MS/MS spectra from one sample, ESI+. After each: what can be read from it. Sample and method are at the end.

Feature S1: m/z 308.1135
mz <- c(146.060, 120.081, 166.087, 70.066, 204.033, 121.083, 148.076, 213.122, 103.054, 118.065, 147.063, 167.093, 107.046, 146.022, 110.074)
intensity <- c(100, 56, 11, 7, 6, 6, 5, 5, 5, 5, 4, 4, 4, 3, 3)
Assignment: Ion C15H18NO6+, likely [M+H]+ of C15H17NO6; structure open. (p = 0.90). Retention 42 s.
Fragment ions: 166.087 = C9H12NO2+ | 148.076 = C9H10NO+ | 146.060 = C9H8NO+ | 120.081 = C8H10N+ | 118.065 = C8H8N+ | 103.054 = C8H7+

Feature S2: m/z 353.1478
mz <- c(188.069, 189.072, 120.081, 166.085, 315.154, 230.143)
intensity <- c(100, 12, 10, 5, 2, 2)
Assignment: Ion formula probably C18H22N2NaO4+. (p = 0.81). Retention 43 s.
Fragment ions: 188.069 = C9H11NNaO2+ | 166.085 = C7H13NNaO2+ | 120.081 = C8H10N+

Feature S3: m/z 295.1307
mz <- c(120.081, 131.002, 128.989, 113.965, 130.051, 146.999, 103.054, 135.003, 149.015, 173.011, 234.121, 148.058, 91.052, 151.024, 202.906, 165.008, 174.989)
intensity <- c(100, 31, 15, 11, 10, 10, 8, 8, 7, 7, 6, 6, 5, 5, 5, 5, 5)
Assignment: Small ions: 120.081 C8H10N+, 103.054 C8H7+. Possible markers: 120.081 (phenylalanine immonium). Retention 60 s.

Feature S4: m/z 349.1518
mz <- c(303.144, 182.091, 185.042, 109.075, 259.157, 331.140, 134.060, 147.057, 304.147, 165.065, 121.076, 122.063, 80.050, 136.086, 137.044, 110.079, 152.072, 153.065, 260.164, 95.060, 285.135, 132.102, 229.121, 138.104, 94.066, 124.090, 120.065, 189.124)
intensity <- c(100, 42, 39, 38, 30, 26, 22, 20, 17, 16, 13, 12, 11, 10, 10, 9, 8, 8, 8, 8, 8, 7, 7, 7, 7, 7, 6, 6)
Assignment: Small ions: 121.076 C7H9N2+, 94.066 C6H8N+, 80.050 C5H6N+. Retention 61 s.

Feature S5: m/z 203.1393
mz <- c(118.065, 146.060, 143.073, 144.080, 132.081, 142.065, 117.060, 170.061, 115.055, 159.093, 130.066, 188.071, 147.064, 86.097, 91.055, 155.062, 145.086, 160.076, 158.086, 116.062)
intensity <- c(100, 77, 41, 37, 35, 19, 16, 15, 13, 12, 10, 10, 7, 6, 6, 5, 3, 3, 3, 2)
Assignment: [M+H]+ of C9H18N2O3; a weak lead is Ala-Leu, CC(C)CC(NC(=O)C(C)N)C(=O)O or something close to it. Some main peaks are unassigned, so the spectrum may be mixed. Retention 92 s.

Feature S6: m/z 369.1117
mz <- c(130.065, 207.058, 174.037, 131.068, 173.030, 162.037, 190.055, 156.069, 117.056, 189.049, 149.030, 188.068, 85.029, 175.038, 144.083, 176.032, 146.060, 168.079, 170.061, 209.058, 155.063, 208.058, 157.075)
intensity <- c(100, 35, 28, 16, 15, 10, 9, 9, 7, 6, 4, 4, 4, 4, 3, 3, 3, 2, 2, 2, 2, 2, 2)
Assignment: Likely 3-Indolylmethyldesulfoglucosinolate, OCC1OC(SC(Cc2c[nH]c3ccccc23)=NO)C(O)C(O)C1O (C16H20N2O6S, [M+H]+). (p = 0.75). Retention 110 s.
Structure candidates for C16H20N2O6S [M+H]+, most likely first: 3-Indolylmethyldesulfoglucosinolate, OCC1OC(SC(Cc2c[nH]c3ccccc23)=NO)C(O)C(O)C1O 0.75 | something else 0.25
Fragment ions: 189.049 = C10H9N2S+ | 174.037 = C10H8NS+ | 173.030 = C10H7NS+• | 162.037 = C9H8NS+ | 130.065 = C9H8N+ indolylmethyl (quinolinium) | 117.056 = C5H9O3+

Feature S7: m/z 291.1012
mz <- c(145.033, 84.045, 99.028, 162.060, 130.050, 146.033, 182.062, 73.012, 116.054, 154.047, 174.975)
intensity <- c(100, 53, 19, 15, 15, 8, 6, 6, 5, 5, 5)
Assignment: Tentatively CC=CSCC(NC(=O)CCC(N)C(=O)O)C(=O)O (C11H18N2O5S, [M+H]+). Likely class: Carboxylic acids and derivatives. (p = 0.64). Retention 119 s.
Structure candidates for C11H18N2O5S [M+H]+, most likely first: CC=CSCC(NC(=O)CCC(N)C(=O)O)C(=O)O 0.64 | something else 0.36
Fragment ions: 145.033 = C6H9O2S+ | 130.050 = C5H8NO3+ | 116.054 = C5H10NS+ | 84.045 = C4H6NO+ | 73.012 = C3H5S+

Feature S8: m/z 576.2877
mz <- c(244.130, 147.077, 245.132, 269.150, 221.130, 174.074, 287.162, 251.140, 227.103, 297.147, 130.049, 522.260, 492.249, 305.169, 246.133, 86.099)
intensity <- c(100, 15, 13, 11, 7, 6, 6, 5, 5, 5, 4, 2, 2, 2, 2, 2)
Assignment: Ion formula probably C24H42N5O11+. (p = 0.83). Retention 184 s.
Fragment ions: 287.162 = C13H23N2O5+ | 269.150 = C13H21N2O4+ | 251.140 = C13H19N2O3+ | 244.130 = C10H18N3O4+ | 227.103 = C10H15N2O4+ | 147.077 = C5H11N2O3+

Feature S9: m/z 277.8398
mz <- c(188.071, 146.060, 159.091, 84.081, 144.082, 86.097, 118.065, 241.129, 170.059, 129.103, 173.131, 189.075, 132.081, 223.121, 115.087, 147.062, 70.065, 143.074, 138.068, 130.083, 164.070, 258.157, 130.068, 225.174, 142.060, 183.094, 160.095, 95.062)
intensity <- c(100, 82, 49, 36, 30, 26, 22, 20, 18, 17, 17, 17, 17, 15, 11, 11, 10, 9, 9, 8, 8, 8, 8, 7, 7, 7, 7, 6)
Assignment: Small ions: 70.065 C4H8N+. Retention 190 s.

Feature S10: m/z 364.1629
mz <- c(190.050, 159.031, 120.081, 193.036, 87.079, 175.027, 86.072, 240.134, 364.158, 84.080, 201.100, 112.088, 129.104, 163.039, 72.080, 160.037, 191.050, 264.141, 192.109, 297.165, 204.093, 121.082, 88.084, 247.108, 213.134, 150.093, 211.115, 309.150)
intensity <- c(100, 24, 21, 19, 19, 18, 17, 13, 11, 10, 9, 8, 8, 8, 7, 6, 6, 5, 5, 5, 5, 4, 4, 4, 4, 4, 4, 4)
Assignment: Ion formula probably C16H22N5O5+. (p = 0.54). Retention 195 s.
Fragment ions: 247.108 = C13H15N2O3+ | 213.134 = C9H17N4O2+ | 201.100 = C7H13N4O3+ | 193.036 = C7H5N4O3+ | 192.109 = C5H14N5O3+ | 190.050 = C10H8NO3+ | 175.027 = C9H5NO3+• | 163.039 = C9H7O3+ | 120.081 = C8H10N+ | 86.072 = C3H8N3+ | 72.080 = C4H10N+

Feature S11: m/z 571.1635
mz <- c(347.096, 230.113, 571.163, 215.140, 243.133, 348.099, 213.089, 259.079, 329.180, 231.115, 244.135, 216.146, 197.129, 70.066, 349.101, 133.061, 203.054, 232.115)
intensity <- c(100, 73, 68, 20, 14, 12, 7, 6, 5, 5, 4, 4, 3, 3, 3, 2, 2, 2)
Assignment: Ion formula probably C23H32NaO15+. (p = 0.76). Retention 201 s.
Fragment ions: 571.163 = precursor | 347.096 = C12H20NaO10+ | 259.079 = C9H16NaO7+ | 213.089 = C12H14NaO2+

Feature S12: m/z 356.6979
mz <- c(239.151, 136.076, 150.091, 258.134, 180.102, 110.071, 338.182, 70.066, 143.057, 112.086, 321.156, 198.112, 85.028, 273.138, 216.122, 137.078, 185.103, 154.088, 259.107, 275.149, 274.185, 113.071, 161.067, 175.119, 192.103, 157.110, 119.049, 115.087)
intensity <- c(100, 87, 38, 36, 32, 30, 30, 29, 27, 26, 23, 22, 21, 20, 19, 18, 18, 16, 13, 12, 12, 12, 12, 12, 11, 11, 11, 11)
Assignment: Small ions: 115.087 C5H11N2O+, 113.071 C5H9N2O+, 110.071 C5H8N3+, 70.066 C4H8N+. Possible markers: 110.071 (histidine immonium), 70.066 (proline immonium). Retention 215 s.

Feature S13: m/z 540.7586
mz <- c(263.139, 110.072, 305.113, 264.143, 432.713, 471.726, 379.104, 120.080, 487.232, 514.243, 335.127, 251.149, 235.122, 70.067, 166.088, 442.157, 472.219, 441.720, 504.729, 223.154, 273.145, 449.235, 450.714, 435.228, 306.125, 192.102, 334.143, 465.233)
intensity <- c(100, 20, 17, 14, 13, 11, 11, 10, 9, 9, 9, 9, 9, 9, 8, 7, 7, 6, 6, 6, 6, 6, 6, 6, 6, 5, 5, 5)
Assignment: Small ions: 120.080 C8H10N+, 110.072 C5H8N3+. Possible markers: 110.072 (histidine immonium). Retention 215 s.

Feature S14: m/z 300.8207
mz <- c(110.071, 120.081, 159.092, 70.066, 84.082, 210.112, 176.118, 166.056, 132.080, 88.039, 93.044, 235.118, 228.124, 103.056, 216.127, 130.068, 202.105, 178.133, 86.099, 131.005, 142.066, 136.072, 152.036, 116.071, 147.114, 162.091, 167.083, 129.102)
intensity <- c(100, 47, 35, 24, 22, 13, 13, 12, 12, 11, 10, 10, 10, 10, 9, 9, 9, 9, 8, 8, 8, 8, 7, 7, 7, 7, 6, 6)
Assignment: Small ions: 93.044 C5H5N2+, 88.039 C3H6NO2+, 70.066 C4H8N+. Possible markers: 70.066 (proline immonium). Retention 216 s.

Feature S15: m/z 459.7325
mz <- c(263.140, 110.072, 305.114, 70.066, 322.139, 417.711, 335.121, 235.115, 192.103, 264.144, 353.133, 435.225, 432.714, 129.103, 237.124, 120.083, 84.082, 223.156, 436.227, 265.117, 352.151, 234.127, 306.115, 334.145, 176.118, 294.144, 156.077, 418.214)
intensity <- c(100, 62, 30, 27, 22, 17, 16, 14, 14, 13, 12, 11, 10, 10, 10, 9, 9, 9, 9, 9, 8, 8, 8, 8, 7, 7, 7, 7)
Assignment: Small ions: 156.077 C6H10N3O2+, 129.103 C6H13N2O+, 110.072 C5H8N3+, 84.082 C5H10N+. Possible markers: 110.072 (histidine immonium). Retention 216 s.

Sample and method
Source given for the study: food metagenome
Mass spectrometer: maXis
Study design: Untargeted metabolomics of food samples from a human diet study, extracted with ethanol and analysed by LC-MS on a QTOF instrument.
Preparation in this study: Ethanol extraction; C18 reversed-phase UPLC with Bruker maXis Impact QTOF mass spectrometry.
Material: food
Method: C18 RP-UPLC, Bruker maXis Impact QTOF
Extract: ethanol
Study: ONR - Human Diet - QTOF
